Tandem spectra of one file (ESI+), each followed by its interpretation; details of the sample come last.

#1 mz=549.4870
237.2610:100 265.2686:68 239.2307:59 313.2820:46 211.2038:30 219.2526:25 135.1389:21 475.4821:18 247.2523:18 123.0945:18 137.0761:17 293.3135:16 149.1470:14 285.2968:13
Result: Best ion formula, uncertain: C35H65O4+. This scan alone may not settle the call. Some main peaks are unassigned, so the spectrum may be mixed. tR 27.7 min.

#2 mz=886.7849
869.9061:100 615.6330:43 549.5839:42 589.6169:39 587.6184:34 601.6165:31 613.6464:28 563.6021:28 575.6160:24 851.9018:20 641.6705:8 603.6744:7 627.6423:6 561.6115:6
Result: Best ion formula, uncertain: C56H104NO6+. Confidence 0.80. tR 27.7 min.
Peaks:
  575.6160 C40H79O+
  627.6423 C44H83O+

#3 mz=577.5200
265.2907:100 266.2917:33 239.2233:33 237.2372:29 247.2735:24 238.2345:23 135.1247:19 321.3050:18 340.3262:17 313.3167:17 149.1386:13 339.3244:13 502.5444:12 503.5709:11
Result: The ion is C37H69O4+. This scan alone may not settle the call. tR 27.7 min.

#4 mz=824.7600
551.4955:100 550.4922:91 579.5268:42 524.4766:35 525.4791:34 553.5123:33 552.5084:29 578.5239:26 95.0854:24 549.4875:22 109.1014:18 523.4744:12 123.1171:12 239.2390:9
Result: Best ion formula, uncertain: C51H100NO6+. What was isolated is the M+2 isotope of that ion. tR 27.7 min.

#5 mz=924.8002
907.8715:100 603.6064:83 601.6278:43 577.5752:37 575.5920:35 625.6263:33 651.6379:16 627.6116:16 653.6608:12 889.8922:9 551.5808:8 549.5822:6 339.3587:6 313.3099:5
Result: Best ion formula, uncertain: C59H106NO6+. tR 27.8 min.

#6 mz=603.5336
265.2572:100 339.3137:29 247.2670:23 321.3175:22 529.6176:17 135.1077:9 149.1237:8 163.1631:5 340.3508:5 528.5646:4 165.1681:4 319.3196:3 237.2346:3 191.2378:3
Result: Best ion formula, uncertain: C39H71O4+. Some main peaks are unassigned, so the spectrum may be mixed. tR 27.8 min.

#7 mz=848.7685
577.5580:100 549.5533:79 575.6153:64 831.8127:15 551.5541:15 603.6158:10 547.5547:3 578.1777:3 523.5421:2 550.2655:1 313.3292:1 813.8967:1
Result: Best ion formula, uncertain: C53H102NO6+. tR 27.8 min.
Peaks:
  575.6153 C40H79O+
  577.5580 C38H73O3+

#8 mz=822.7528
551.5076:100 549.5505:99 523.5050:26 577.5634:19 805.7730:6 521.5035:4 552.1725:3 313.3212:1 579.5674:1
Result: Best ion formula, uncertain: C51H100NO6+. tR 27.9 min.

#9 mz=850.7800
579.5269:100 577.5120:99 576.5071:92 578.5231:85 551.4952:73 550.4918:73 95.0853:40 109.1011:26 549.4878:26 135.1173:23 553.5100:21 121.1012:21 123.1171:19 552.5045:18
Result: Best ion formula, uncertain: C53H102NO6+. What was isolated is the M+2 isotope of that ion. tR 27.9 min.

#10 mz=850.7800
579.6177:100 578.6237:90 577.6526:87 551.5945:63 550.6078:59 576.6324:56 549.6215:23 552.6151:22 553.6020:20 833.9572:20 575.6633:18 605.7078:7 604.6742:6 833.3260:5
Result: Best ion formula, uncertain: C53H102NO6+. What was isolated is the M+2 isotope of that ion. tR 27.9 min.

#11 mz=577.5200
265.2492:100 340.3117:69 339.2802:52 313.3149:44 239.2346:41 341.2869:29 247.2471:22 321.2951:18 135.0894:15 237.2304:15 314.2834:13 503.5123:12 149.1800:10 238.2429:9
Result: The ion is C37H69O4+. This scan alone may not settle the call. Some main peaks are unassigned, so the spectrum may be mixed. tR 27.9 min.

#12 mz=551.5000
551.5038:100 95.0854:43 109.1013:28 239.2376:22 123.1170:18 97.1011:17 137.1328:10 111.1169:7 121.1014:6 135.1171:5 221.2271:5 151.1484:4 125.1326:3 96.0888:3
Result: Candidate ion formulas, none certain: C35H67O4+ (score 0.31, explains 82%). By mass alone: 151.1484 C11H19+, 137.1328 C10H17+, 135.1171 C10H15+, 125.1326 C9H17+, 123.1170 C9H15+, 121.1014 C9H13+, 111.1169 C8H15+, 109.1013 C8H13+, 97.1011 C7H13+, 95.0854 C7H11+. tR 27.9 min.

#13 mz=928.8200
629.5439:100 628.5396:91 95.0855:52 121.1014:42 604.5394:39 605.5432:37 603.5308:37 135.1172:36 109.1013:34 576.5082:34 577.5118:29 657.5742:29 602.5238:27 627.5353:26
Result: Best ion formula, uncertain: C59H108NO6+. What was isolated is the M+2 isotope of that ion. tR 27.9 min.

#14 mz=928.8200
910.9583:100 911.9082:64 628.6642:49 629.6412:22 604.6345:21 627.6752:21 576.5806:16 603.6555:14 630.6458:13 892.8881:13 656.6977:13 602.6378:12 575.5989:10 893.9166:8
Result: Best ion formula, uncertain: C59H108NO6+. What was isolated is the M+2 isotope of that ion. tR 27.9 min.

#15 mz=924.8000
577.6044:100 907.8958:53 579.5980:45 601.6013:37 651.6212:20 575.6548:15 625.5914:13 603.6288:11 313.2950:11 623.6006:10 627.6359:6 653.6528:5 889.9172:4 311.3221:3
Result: Best ion formula, uncertain: C59H106NO6+. tR 27.9 min.

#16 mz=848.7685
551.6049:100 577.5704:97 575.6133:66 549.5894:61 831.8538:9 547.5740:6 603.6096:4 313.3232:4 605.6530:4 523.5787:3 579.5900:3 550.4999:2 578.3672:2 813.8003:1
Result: Best ion formula, uncertain: C53H102NO6+. tR 28.0 min.

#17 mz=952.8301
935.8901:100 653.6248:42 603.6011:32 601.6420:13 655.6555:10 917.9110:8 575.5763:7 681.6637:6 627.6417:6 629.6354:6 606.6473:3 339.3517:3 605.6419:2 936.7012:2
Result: Best ion formula, uncertain: C61H110NO6+. This scan alone may not settle the call. Some main peaks are unassigned, so the spectrum may be mixed. tR 28.0 min.

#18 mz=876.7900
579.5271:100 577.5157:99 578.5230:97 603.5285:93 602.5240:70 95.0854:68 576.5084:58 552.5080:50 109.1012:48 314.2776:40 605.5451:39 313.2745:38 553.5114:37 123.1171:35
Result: Best ion formula, uncertain: C55H104NO6+. What was isolated is the M+2 isotope of that ion. tR 28.0 min.

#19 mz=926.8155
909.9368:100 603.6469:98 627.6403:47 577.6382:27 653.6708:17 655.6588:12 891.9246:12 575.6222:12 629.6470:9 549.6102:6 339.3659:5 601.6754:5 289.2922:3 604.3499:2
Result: Best ion formula, uncertain: C59H108NO6+. tR 28.1 min.

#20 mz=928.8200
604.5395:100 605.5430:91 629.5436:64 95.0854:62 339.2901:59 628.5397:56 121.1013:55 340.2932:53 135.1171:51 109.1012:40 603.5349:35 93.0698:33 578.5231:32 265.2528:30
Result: Best ion formula, uncertain: C59H108NO6+. What was isolated is the M+2 isotope of that ion. tR 28.1 min.

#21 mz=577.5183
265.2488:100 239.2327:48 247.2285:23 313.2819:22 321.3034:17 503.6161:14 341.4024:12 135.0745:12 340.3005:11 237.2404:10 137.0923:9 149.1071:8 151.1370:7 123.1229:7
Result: Best ion formula, uncertain: C37H69O4+. This scan alone may not settle the call. Some main peaks are unassigned, so the spectrum may be mixed. tR 28.1 min.

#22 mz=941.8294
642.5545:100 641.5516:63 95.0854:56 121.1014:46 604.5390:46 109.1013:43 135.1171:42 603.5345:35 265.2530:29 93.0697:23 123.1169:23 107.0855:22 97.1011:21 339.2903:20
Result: Best ion formula, uncertain: C60H110NO6+. What was isolated is the M+1 isotope of that ion. Confidence 0.77. tR 28.1 min.

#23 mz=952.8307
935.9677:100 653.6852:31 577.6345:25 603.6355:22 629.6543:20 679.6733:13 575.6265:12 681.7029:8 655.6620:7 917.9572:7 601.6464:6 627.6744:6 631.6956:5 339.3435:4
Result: Best ion formula, uncertain: C61H110NO6+. tR 28.1 min.

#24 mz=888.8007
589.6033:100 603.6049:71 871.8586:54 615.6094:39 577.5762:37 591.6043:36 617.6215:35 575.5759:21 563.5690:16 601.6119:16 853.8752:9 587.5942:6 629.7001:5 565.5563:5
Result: Best ion formula, uncertain: C56H106NO6+. tR 28.1 min.

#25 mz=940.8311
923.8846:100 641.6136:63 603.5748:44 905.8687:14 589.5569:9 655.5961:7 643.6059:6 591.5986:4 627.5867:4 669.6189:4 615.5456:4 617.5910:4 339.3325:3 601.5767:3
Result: Best ion formula, uncertain: C60H110NO6+. Some main peaks are unassigned, so the spectrum may be mixed. tR 28.2 min.

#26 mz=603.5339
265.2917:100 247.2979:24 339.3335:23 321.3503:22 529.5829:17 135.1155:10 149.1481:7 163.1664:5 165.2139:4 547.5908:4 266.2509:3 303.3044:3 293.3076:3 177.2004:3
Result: Best ion formula, uncertain: C39H71O4+. Some main peaks are unassigned, so the spectrum may be mixed. tR 28.2 min.

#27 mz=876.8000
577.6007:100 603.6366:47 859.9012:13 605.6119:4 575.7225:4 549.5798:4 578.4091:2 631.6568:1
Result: Best ion formula, uncertain: C55H106NO6+. This scan alone may not settle the call. tR 28.2 min.

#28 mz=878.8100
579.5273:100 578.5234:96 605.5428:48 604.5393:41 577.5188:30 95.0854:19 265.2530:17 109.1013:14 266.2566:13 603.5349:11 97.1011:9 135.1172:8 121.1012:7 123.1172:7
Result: The ion is C55H106NO6+. What was isolated is the M+2 isotope of that ion. tR 28.2 min.

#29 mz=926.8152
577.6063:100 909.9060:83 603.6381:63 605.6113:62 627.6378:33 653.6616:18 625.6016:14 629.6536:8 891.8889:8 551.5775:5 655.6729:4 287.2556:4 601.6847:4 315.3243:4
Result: Best ion formula, uncertain: C59H108NO6+. tR 28.2 min.

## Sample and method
Sample origin: Homo sapiens
Acquired on: LTQ Orbitrap Velos
Preparation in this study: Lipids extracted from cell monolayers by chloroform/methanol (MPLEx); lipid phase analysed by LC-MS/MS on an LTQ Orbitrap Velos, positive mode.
Run details: method: lipidomics LC-MS/MS positive mode, LTQ Orbitrap Velos; treatment: Ebola virus infection; material: hepatocarcinoma cell line cells; time: 48 h; extract: chloroform/methanol lipid phase (MPLEx)
Dataset: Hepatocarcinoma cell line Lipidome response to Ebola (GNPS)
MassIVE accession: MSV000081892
